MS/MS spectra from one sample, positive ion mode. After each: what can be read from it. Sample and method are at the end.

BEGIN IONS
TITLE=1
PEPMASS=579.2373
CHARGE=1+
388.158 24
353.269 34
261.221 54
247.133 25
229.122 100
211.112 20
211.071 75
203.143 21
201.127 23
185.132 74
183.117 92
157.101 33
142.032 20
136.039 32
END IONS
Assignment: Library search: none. Formula: undetermined. By mass alone: 157.101 C12H13+. Eluted at 6.2 min.

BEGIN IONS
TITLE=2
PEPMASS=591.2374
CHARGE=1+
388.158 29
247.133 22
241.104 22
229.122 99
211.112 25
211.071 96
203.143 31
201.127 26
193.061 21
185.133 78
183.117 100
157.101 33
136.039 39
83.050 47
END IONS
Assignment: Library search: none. Ranked ion formulas (unconfirmed): C29H39N2O9S+, score 0.13. Neutral losses: C8H13NO5 to 388.158. By mass alone: 157.101 C12H13+, 83.050 C5H7O+. Eluted at 6.5 min.

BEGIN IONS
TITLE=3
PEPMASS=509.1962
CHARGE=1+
243.043 16
211.071 100 C9H11N2O4+
193.061 8 C9H9N2O3+
165.066 8 C8H9N2O2+
136.039 70 C7H6NO2+
108.045 4 C6H6NO+
76.040 11 C2H6NO2+
END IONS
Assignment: Best ion formula, uncertain: C24H33N2O8S+. (p = 0.53). Eluted at 6.7 min.

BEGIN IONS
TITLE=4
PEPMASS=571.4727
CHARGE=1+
571.472 100 C37H63O4+ precursor
135.117 18 C10H15+
121.101 21 C9H13+
111.117 16 C8H15+
107.086 16 C8H11+
97.102 42 C7H13+
95.086 21 C7H11+
93.070 22 C7H9+
83.086 36 C6H11+
81.070 20 C6H9+
79.055 13 C6H7+
69.071 30 C5H9+
67.055 18 C5H7+
57.071 14 C4H9+
END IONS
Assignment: Best ion formula, uncertain: C37H63O4+. Eluted at 6.3 min.

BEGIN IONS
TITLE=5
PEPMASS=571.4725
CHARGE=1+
571.471 100 C37H63O4+ precursor
135.117 16 C10H15+
121.101 21 C9H13+
111.117 14 C8H15+
107.086 11 C8H11+
97.102 36 C7H13+
95.086 23 C7H11+
93.070 22 C7H9+
83.086 37 C6H11+
81.070 22 C6H9+
79.055 15 C6H7+
69.071 33 C5H9+
67.055 15 C5H7+
57.071 16 C4H9+
END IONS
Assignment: Best ion formula, uncertain: C37H63O4+. Eluted at 6.4 min.

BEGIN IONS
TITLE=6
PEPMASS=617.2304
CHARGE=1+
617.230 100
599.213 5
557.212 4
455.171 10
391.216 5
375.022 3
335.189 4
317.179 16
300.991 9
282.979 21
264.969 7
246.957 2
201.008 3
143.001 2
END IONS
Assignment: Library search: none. Ranked ion formulas (unconfirmed): C26H41N4O9S2+, score 0.10. Neutral losses: C2H4O2 to 557.212. Eluted at 6.3 min.

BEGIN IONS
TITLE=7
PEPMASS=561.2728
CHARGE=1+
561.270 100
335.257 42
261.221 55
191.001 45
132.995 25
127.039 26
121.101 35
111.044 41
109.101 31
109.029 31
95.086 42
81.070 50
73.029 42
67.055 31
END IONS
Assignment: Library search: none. Ranked ion formulas (unconfirmed): C27H45O10S+, score 0.63. Assuming C27H45O10S+: main product ions: 335.257 C21H35O3+, 261.221 C18H29O+, 191.001 C6H7O5S+, 132.995 C4H5O3S+, 127.039 C6H7O3+, 121.101 C9H13+, 111.044 C6H7O2+, 109.101 C8H13+, 109.029 C6H5O2+, 95.086 C7H11+, 81.070 C6H9+, 73.029 C3H5O2+, 67.055 C5H7+. Eluted at 6.4 min.

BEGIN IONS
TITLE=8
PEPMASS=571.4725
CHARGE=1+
571.472 100 C37H63O4+ precursor
135.117 16 C10H15+
121.101 25 C9H13+
111.117 16 C8H15+
107.086 15 C8H11+
97.102 39 C7H13+
95.086 20 C7H11+
93.070 21 C7H9+
83.086 35 C6H11+
81.070 22 C6H9+
79.055 15 C6H7+
69.071 29 C5H9+
67.055 15 C5H7+
57.071 15 C4H9+
END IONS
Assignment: Best ion formula, uncertain: C37H63O4+. Eluted at 6.7 min.

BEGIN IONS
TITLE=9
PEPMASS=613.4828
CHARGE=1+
613.483 100 C39H65O5+ precursor
595.473 10 C39H63O4+ (loss of H2O)
337.272 11
335.257 29 C21H35O3+
261.222 13 C18H29O+
259.206 14 C18H27O+
161.133 13 C12H17+
133.101 9 C10H13+
123.117 9 C9H15+
121.102 10 C9H13+
109.101 13 C8H13+
95.086 16 C7H11+
81.070 16 C6H9+
67.055 9 C5H7+
END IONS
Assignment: Best ion formula, uncertain: C39H65O5+. Eluted at 6.7 min.

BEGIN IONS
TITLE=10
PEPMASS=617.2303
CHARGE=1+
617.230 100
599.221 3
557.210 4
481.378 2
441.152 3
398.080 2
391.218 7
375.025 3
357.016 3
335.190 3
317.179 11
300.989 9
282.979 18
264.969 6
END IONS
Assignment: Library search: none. Formula: undetermined. Neutral losses: H2O to 599.221, C2H4O2 to 557.210. Eluted at 6.4 min.

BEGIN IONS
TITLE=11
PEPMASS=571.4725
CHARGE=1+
571.471 100 C37H63O4+ precursor
135.117 13 C10H15+
121.101 19 C9H13+
111.117 14 C8H15+
107.086 15 C8H11+
97.101 39 C7H13+
95.086 21 C7H11+
93.070 22 C7H9+
83.086 40 C6H11+
81.071 20 C6H9+
79.055 14 C6H7+
69.071 26 C5H9+
67.055 14 C5H7+
55.055 17 C4H7+
END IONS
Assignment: Best ion formula, uncertain: C37H63O4+. Eluted at 6.3 min.

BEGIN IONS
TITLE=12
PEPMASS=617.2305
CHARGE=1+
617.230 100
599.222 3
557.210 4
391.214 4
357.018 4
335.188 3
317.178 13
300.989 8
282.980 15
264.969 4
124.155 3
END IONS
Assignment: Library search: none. Formula: undetermined. Neutral losses: H2O to 599.222, C2H4O2 to 557.210. Eluted at 6.5 min.

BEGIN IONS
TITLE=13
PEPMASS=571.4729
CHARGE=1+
571.472 100 C37H63O4+ precursor
121.101 21 C9H13+
111.117 16 C8H15+
107.086 20 C8H11+
97.102 39 C7H13+
95.086 24 C7H11+
93.070 17 C7H9+
83.086 31 C6H11+
81.070 22 C6H9+
79.055 16 C6H7+
69.071 23 C5H9+
67.055 18 C5H7+
57.071 17 C4H9+
55.055 16 C4H7+
END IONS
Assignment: Best ion formula, uncertain: C37H63O4+. Eluted at 6.2 min.

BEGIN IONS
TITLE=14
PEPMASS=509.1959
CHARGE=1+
491.228 5
289.054 5 C15H13O4S+
243.043 23 C9H11N2O4S+
231.138 5 C15H19O2+
229.082 9 C9H13N2O5+
211.071 100 C9H11N2O4+
193.061 12 C9H9N2O3+
165.066 10 C8H9N2O2+
159.065 5 C7H11O4+
141.054 5 C7H9O3+
136.039 72 C7H6NO2+
108.045 8 C6H6NO+
76.040 5 C2H6NO2+
END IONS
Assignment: Best ion formula, uncertain: C24H33N2O8S+. (p = 0.53). Eluted at 6.7 min.

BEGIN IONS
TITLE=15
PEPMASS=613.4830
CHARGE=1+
613.482 100 C39H65O5+ precursor
595.479 9
521.440 10
337.274 18 C21H37O3+
335.258 22 C21H35O3+
335.191 16
333.241 10
161.132 13 C12H17+
149.133 12 C11H17+
147.116 9 C11H15+
145.101 9 C11H13+
109.101 12 C8H13+
95.086 13 C7H11+
67.055 13 C5H7+
END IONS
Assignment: Ion C39H65O5+, likely [M+H]+ of C39H64O5; structure open. Class: Glycerolipids. (p = 0.84). Eluted at 6.7 min.

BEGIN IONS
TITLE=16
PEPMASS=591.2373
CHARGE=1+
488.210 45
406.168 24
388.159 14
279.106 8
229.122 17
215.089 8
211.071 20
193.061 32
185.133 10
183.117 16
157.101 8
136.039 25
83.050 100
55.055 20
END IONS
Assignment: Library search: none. Ranked ion formulas (unconfirmed): C29H39N2O9S+, score 0.12. Neutral losses: C8H13NO5 to 388.159. By mass alone: 157.101 C12H13+, 83.050 C5H7O+, 55.055 C4H7+. Eluted at 6.3 min.

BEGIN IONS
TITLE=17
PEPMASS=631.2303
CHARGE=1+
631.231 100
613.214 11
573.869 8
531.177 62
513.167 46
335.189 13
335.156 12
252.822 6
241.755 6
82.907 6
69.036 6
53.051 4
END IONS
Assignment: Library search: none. Ranked ion formulas (unconfirmed): C34H35N2O10+, score 0.16. Eluted at 6.5 min.

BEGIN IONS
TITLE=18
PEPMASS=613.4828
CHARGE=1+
613.483 100 C39H65O5+ precursor
337.274 11 C21H37O3+
335.258 24 C21H35O3+
261.221 15 C18H29O+
259.206 15 C18H27O+
161.132 17 C12H17+
149.132 11 C11H17+
135.117 11 C10H15+
133.102 13 C10H13+
119.086 11 C9H11+
109.101 19 C8H13+
95.086 18 C7H11+
81.070 11 C6H9+
67.055 14 C5H7+
END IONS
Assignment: Ion C39H65O5+, likely [M+H]+ of C39H64O5; structure open. Class: Glycerolipids. (p = 0.82). Eluted at 6.7 min.

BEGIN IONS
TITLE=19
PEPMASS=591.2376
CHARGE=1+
508.201 6
488.210 43
406.168 23
388.156 7
379.156 7 C14H28NaO10+
261.095 6 C9H18NaO7+
229.122 12 C15H17O2+
211.071 11
193.061 33
183.117 12 C14H15+
157.101 6 C12H13+
136.039 26
83.050 100 C5H7O+
55.055 28 C4H7+
END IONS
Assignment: Best ion formula, uncertain: C28H40NaO12+. A better scan would help confirm this. (p = 0.62). Eluted at 6.2 min.

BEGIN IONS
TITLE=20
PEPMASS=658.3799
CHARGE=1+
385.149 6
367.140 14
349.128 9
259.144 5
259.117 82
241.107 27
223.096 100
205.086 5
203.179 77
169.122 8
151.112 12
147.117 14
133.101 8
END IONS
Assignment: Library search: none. Ranked ion formulas (unconfirmed): C33H56NO12+, score 0.57. The first would be C33H52O12 as [M+NH4]+. Assuming C33H56NO12+: fragment formulas: 385.149 C18H25O9+, 367.140 C18H23O8+, 349.128 C18H21O7+, 259.117 C12H19O6+, 241.107 C12H17O5+, 223.096 C12H15O4+, 205.086 C12H13O3+, 203.179 C15H23+, 169.122 C10H17O2+, 151.112 C10H15O+, 147.117 C11H15+, 133.101 C10H13+. Eluted at 6.5 min.

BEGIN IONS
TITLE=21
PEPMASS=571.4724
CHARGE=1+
571.472 100 C37H63O4+ precursor
135.117 13 C10H15+
121.101 21 C9H13+
111.117 15 C8H15+
107.086 17 C8H11+
97.102 34 C7H13+
95.086 22 C7H11+
93.070 23 C7H9+
83.086 34 C6H11+
81.070 19 C6H9+
71.086 12 C5H11+
69.071 27 C5H9+
67.055 18 C5H7+
55.055 16 C4H7+
END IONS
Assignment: Best ion formula, uncertain: C37H63O4+. Eluted at 6.8 min.

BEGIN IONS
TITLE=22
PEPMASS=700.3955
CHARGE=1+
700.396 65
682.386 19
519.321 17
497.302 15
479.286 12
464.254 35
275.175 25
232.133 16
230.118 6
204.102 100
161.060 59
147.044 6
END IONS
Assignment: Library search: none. Ranked ion formulas (unconfirmed): C41H54N3O7+, score 0.21. Neutral losses: H2O to 682.386. Eluted at 6.3 min.

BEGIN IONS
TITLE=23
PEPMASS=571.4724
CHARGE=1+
571.472 100 C37H63O4+ precursor
135.117 15 C10H15+
121.101 19 C9H13+
111.117 17 C8H15+
107.086 16 C8H11+
97.102 37 C7H13+
95.086 26 C7H11+
93.070 23 C7H9+
83.086 38 C6H11+
81.070 25 C6H9+
79.055 16 C6H7+
69.071 28 C5H9+
67.055 18 C5H7+
57.071 18 C4H9+
END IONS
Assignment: Best ion formula, uncertain: C37H63O4+. Eluted at 6.5 min.

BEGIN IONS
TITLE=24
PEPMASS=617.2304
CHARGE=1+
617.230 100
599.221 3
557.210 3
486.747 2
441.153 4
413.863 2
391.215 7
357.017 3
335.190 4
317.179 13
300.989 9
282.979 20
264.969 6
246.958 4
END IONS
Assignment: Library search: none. Formula: undetermined. Neutral losses: H2O to 599.221, C2H4O2 to 557.210. Eluted at 6.4 min.

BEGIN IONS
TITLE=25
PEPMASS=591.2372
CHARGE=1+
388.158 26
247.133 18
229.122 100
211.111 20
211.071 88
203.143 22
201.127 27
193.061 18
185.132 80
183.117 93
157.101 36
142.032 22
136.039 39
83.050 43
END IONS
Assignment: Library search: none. Ranked ion formulas (unconfirmed): C29H39N2O9S+, score 0.13. Neutral losses: C8H13NO5 to 388.158. By mass alone: 157.101 C12H13+, 83.050 C5H7O+. Eluted at 6.5 min.

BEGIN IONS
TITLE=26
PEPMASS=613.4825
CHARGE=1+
613.482 100 C39H65O5+ precursor
595.475 12 C39H63O4+ (loss of H2O)
337.274 11 C21H37O3+
335.257 27
261.221 19 C18H29O+
259.205 16 C18H27O+
161.132 13 C12H17+
133.102 9 C10H13+
123.117 13 C9H15+
121.101 10 C9H13+
109.102 15 C8H13+
95.086 16 C7H11+
81.070 12 C6H9+
67.055 12 C5H7+
END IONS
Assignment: The ion is C39H65O5+. Class: Glycerolipids. (p = 1.00). Eluted at 6.9 min.

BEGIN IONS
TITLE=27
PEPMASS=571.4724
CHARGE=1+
571.472 100 C37H63O4+ precursor
121.101 23 C9H13+
111.117 14 C8H15+
107.086 14 C8H11+
97.102 40 C7H13+
95.086 20 C7H11+
93.070 23 C7H9+
83.086 40 C6H11+
81.070 22 C6H9+
79.055 17 C6H7+
69.071 32 C5H9+
67.055 16 C5H7+
57.071 15 C4H9+
55.055 17 C4H7+
END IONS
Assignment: Best ion formula, uncertain: C37H63O4+. Eluted at 6.7 min.

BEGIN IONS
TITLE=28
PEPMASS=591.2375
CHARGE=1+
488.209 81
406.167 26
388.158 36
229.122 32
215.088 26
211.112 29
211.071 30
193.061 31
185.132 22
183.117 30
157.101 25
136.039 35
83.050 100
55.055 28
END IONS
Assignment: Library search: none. Ranked ion formulas (unconfirmed): C29H39N2O9S+, score 0.12. Neutral losses: C8H13NO5 to 388.158. By mass alone: 157.101 C12H13+, 83.050 C5H7O+, 55.055 C4H7+. Eluted at 6.4 min.

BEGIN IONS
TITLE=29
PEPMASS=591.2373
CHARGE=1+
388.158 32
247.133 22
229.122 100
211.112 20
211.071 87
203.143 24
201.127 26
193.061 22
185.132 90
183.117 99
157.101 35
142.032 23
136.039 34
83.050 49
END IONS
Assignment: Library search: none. Ranked ion formulas (unconfirmed): C29H39N2O9S+, score 0.13. Neutral losses: C8H13NO5 to 388.158. By mass alone: 157.101 C12H13+, 83.050 C5H7O+. Eluted at 6.4 min.

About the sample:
Species: Tanacetum parthenium
Instrument: Orbitrap Fusion
Sample: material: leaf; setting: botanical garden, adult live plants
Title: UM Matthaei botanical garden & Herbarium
Keywords: Plant peptides
